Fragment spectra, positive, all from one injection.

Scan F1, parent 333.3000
peak(315.2328, 22)
peak(301.2177, 32)
peak(283.2084, 12)
peak(273.2206, 13)
peak(199.1476, 17)
peak(185.1321, 13)
peak(159.1174, 12)
peak(157.1012, 11)
peak(151.0968, 63) = C6H15O4+ (loss of C13H26)
peak(147.1171, 14) = C11H15+ (loss of C8H26O4)
peak(135.0809, 12)
peak(133.1015, 14)
peak(133.0858, 20)
peak(123.1174, 14) = C9H15+
peak(122.9787, 17)
peak(121.1014, 12)
peak(119.0855, 18) = C9H11+
peak(111.0809, 13) = C7H11O+
peak(109.1012, 12) = C8H13+
peak(109.0653, 12) = C7H9O+
peak(107.0856, 23) = C8H11+
peak(105.0702, 12) = C8H9+
peak(104.9682, 31)
peak(95.0854, 20) = C7H11+
peak(93.0702, 13) = C7H9+
peak(89.0599, 100)
peak(85.1015, 57) = C6H13+
peak(81.0702, 22) = C6H9+
Call: Best ion formula, uncertain: C19H41O4+. Estimated probability 0.59. RT 10.8 min.
Structure candidates for C19H40O4 [M+H]+, most likely first: 2-[2-(2-tridecoxyethoxy)ethoxy]ethanol, CCCCCCCCCCCCCOCCOCCOCCO, p=0.30; 2-[2-(2-tridecan-2-yloxyethoxy)ethoxy]ethanol, CCCCCCCCCCCC(C)OCCOCCOCCO, p=0.04; something else, p=0.66

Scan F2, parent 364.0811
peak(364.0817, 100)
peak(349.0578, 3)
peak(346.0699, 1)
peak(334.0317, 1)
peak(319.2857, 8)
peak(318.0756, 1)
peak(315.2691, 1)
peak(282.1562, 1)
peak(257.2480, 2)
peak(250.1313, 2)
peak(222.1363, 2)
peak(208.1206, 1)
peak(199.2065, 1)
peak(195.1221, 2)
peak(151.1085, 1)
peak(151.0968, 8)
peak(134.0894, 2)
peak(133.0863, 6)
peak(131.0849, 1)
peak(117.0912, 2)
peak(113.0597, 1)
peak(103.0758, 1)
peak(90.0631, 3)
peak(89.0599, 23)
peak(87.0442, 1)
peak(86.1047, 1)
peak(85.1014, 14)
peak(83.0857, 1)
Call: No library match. Formula: undetermined. Low-mass fragments fit 151.0968 C6H15O4+, 117.0912 C6H13O2+, 89.0599 C4H9O2+, 85.1014 C6H13+, 83.0857 C6H11+. Often a marker: 89.0599 (polyethylene glycol unit); isomers are possible. RT 10.8 min.

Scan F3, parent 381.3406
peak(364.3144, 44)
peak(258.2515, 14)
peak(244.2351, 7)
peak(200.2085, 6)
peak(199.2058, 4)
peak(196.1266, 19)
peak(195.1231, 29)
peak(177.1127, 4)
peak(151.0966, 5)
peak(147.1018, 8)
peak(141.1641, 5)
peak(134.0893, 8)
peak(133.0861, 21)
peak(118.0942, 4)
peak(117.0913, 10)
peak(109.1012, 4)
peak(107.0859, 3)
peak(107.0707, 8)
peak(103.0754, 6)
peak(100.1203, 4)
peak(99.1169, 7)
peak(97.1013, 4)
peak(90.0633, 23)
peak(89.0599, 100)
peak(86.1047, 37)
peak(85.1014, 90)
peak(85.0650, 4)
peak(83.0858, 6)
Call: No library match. Formula: undetermined. Neutral losses: NH3 to 364.3144. Low-mass fragments fit 147.1018 C7H15O3+, 117.0913 C6H13O2+, 107.0707 C4H11O3+, 103.0754 C5H11O2+, 99.1169 C7H15+, 89.0599 C4H9O2+, 85.1014 C6H13+, 83.0858 C6H11+. Often a marker: 89.0599 (polyethylene glycol unit); isomers are possible. RT 10.8 min.

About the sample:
Source given for the study: Ocean Environmental Samples
Instrument: Q Exactive
This injection: method: Q Exactive
Data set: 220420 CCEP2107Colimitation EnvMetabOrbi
